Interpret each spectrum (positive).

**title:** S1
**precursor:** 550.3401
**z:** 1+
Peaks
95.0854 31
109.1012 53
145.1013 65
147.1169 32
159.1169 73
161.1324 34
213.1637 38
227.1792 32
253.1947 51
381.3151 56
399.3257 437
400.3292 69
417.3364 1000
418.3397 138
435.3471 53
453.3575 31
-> The ion is C27H52NO8S+. RT = 3.2 min

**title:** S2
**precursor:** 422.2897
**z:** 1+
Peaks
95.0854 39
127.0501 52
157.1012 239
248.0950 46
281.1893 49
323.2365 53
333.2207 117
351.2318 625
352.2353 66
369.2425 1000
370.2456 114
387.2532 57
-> Tentatively 3a-7,12-diketo-cholanic-acid, CC(CCC(=O)O)C1CCC2C3C(=O)CC4CC(O)CCC4(C)C3CC(=O)C12C or a related isomer (C24H36O5, [M+NH4]+). Likely class: Steroids and steroid derivatives. RT = 3.3 min.
Peak formulas, by exact mass: 157.1012 C12H13+; 323.2365 C23H31O+ (CH9NO4 lost); 333.2207 C24H29O+ (H11NO4 lost); 351.2318 C24H31O2+ (H9NO3 lost); 369.2425 C24H33O3+ (2 H2O + NH3 lost); 387.2532 C24H35O4+ (H2O + NH3 lost)
Possible structures for C24H36O5 [M+NH4]+ (probability): 3a-7,12-diketo-cholanic-acid, CC(CCC(=O)O)C1CCC2C3C(=O)CC4CC(O)CCC4(C)C3CC(=O)C12C (44%); something else (56%)

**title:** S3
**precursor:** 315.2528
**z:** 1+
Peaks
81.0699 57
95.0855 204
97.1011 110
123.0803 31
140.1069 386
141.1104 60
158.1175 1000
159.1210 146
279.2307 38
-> C18H35O4+; most likely C18H34O4 as [M+H]+. No structure assigned. Much of the strong signal is not assigned to this ion. RT = 3.2 min

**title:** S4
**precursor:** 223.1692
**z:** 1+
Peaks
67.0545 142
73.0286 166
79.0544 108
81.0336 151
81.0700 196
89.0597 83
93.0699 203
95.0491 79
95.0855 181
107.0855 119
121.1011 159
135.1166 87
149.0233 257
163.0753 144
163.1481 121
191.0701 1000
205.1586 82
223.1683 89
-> C14H23O2+; most likely C14H22O2 as [M+H]+. No structure assigned. RT = 3.2 min.
Peak formulas, by exact mass: 67.0545 C5H7+; 73.0286 C3H5O2+; 79.0544 C6H7+; 81.0336 C5H5O+; 81.0700 C6H9+; 93.0699 C7H9+; 95.0491 C6H7O+; 95.0855 C7H11+; 107.0855 C8H11+; 121.1011 C9H13+; 135.1166 C10H15+ (C4H8O2 lost); 163.1481 C12H19+ (C2H4O2 lost); 205.1586 C14H21O+ (H2O lost); 223.1683 C14H23O2+ precursor
Possible structures for C14H22O2 [M+H]+ (probability): 14-methyl-1-oxacyclotetradeca-3,5-dien-2-one, CC1CCCCCCCC=CC=CC(=O)O1 (18%); something else (82%)

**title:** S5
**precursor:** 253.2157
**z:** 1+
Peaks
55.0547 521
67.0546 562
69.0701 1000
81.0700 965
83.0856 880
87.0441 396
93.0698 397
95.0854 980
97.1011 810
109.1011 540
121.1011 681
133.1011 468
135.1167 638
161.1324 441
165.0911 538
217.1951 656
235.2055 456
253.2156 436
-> Losses from the precursor: H2O to 235.2055, 2 H2O to 217.1951. Fragments with one fitting formula: 135.1167 C10H15+, 121.1011 C9H13+, 109.1011 C8H13+, 97.1011 C7H13+, 95.0854 C7H11+, 93.0698 C7H9+, 87.0441 C4H7O2+, 83.0856 C6H11+, 81.0700 C6H9+, 69.0701 C5H9+, 67.0546 C5H7+, 55.0547 C4H7+. RT = 3.2 min

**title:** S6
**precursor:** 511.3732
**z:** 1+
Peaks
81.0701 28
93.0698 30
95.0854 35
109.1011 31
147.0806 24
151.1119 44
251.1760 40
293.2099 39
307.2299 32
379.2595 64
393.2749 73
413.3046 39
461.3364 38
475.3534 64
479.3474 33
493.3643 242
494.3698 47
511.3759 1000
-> Tentative composition C28H51N2O6+. RT = 3.3 min.
Peak formulas, by exact mass: 81.0701 C6H9+; 93.0698 C7H9+; 95.0854 C7H11+; 109.1011 C8H13+; 147.0806 C10H11O+; 151.1119 C10H15O+; 251.1760 C14H23N2O2+; 293.2099 C18H29O3+; 379.2595 C21H35N2O4+; 393.2749 C22H37N2O4+; 413.3046 C27H41O3+ (CH10N2O3 lost); 461.3364 C27H45N2O4+ (CH6O2 lost); 475.3534 C28H47N2O4+ (2 H2O lost); 479.3474 C27H47N2O5+ (CH4O lost); 493.3643 C28H49N2O5+ (H2O lost); 511.3759 C28H51N2O6+ precursor

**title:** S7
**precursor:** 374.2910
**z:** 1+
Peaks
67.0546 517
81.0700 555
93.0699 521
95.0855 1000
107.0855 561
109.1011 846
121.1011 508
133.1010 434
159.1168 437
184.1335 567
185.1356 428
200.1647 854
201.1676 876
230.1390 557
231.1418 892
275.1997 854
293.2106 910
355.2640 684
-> Tentative composition C20H40NO5+. A better scan would help confirm this. RT = 3.2 min.
Peak formulas, by exact mass: 67.0546 C5H7+; 81.0700 C6H9+; 93.0699 C7H9+; 95.0855 C7H11+; 107.0855 C8H11+; 109.1011 C8H13+; 121.1011 C9H13+; 133.1010 C10H13+; 159.1168 C12H15+; 184.1335 C10H18NO2+; 200.1647 C11H22NO2+; 230.1390 C11H20NO4+; 275.1997 C18H27O2+ (C2H13NO3 lost); 293.2106 C18H29O3+ (C2H11NO2 lost)

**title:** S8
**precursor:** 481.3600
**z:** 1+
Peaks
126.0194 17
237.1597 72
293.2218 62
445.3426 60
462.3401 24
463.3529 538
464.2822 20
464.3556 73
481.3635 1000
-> Tentative composition C27H49N2O5+. RT = 3.2 min.
Peak formulas, by exact mass: 237.1597 C13H21N2O2+; 293.2218 C17H29N2O2+; 445.3426 C27H45N2O3+ (2 H2O lost); 463.3529 C27H47N2O4+ (H2O lost); 481.3635 C27H49N2O5+ precursor

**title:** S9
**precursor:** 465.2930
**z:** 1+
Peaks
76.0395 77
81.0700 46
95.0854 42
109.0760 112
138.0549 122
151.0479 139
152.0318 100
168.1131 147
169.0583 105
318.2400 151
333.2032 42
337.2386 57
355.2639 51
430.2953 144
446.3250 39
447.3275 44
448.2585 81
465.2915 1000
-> Tentative composition C23H42N2NaO6+. Another ion of the same compound would help confirm this. RT = 3.3 min.
Peak formulas, by exact mass: 76.0395 C2H6NO2+; 81.0700 C6H9+; 95.0854 C7H11+; 109.0760 C6H9N2+; 138.0549 C7H8NO2+; 151.0479 C5H8N2NaO2+; 152.0318 C5H7NNaO3+; 169.0583 C5H10N2NaO3+; 318.2400 C18H33NNaO2+; 337.2386 C20H33O4+; 465.2915 C23H42N2NaO6+ precursor

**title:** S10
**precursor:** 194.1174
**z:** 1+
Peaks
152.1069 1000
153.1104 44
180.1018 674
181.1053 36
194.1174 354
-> [M+H]+ of C11H15NO2; best candidate, uncertain: fusaric acid methyl ester, CCCCc1ccc(C(=O)OC)nc1. Likely class: Pyridines and derivatives. RT = 3.3 min.
Peak formulas, by exact mass: 152.1069 C9H14NO+ (C2H2O lost); 180.1018 C10H14NO2+ (CH2 lost); 194.1174 C11H16NO2+ precursor
Possible structures for C11H15NO2 [M+H]+ (probability): fusaric acid methyl ester, CCCCc1ccc(C(=O)OC)nc1 (55%); something else (45%)

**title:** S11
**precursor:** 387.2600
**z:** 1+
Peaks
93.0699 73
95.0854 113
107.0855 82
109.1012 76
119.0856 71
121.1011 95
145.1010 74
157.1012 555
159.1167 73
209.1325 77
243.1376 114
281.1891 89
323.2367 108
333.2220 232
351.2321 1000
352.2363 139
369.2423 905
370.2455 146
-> Fragments with one fitting formula: 159.1167 C12H15+, 157.1012 C12H13+, 145.1010 C11H13+, 121.1011 C9H13+, 119.0856 C9H11+, 109.1012 C8H13+, 107.0855 C8H11+, 95.0854 C7H11+, 93.0699 C7H9+. RT = 3.2 min

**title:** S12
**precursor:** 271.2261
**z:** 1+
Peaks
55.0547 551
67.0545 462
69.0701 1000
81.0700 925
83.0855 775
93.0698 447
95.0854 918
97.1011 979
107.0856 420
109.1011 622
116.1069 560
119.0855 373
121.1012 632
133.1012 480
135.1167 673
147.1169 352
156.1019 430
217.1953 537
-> The ion is C16H31O3+. Likely class: Fatty Acyls. RT = 3.2 min.
Peak formulas, by exact mass: 55.0547 C4H7+; 67.0545 C5H7+; 69.0701 C5H9+; 81.0700 C6H9+; 83.0855 C6H11+; 93.0698 C7H9+; 95.0854 C7H11+; 97.1011 C7H13+; 107.0856 C8H11+; 109.1011 C8H13+; 119.0855 C9H11+; 121.1012 C9H13+; 133.1012 C10H13+; 135.1167 C10H15+; 147.1169 C11H15+; 217.1953 C16H25+ (3 H2O lost)

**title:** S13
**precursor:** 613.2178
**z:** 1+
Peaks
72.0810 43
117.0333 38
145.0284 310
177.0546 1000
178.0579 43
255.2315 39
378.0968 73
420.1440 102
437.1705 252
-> Tentative composition C34H33N2O9+. RT = 3.2 min.
Peak formulas, by exact mass: 72.0810 C4H10N+; 145.0284 C9H5O2+; 177.0546 C10H9O3+; 378.0968 C21H16NO6+; 420.1440 C24H22NO6+; 437.1705 C24H25N2O6+

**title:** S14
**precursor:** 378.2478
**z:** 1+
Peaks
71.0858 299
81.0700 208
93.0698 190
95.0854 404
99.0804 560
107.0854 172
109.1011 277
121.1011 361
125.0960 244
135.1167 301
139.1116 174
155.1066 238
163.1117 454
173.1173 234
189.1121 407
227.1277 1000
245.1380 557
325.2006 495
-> The ion is C18H36NO7+. Another ion of the same compound would help confirm this. RT = 3.3 min.
Peak formulas, by exact mass: 71.0858 C5H11+; 81.0700 C6H9+; 93.0698 C7H9+; 95.0854 C7H11+; 99.0804 C6H11O+; 107.0854 C8H11+; 109.1011 C8H13+; 121.1011 C9H13+; 125.0960 C8H13O+; 135.1167 C10H15+; 139.1116 C9H15O+; 155.1066 C9H15O2+; 163.1117 C11H15O+; 173.1173 C9H17O3+; 189.1121 C9H17O4+; 245.1380 C12H21O5+; 325.2006 C18H29O5+ (2 H2O + NH3 lost)

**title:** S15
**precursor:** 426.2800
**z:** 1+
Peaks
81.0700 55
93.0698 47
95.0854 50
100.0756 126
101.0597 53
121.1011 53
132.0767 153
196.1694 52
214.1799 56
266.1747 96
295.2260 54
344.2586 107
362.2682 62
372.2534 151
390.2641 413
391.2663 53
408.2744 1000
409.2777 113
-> Fragments with one fitting formula: 121.1011 C9H13+, 95.0854 C7H11+, 81.0700 C6H9+. RT = 3.2 min

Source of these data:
Source given for the study: environmental samples
Mass spectrometer: Q Exactive
Preparation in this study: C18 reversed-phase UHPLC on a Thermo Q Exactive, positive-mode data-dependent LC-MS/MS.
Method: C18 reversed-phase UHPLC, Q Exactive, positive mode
Study: EMP 500 Metabolomics
Tags: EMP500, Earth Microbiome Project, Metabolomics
